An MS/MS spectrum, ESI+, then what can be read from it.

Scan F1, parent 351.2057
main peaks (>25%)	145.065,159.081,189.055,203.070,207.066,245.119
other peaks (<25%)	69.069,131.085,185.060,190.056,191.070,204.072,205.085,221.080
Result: Reads as calcium adduct ion (CaC15H35O6+). RT 595 s.

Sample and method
Organism or sample type: Eremophila decipiens
Instrument: micrOTOF-Q II
Preparation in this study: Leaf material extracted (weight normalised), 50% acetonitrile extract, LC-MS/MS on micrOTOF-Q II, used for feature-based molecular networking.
Phylogenetic clade: h14
Material: leaf extract
Setting: eremean
Title: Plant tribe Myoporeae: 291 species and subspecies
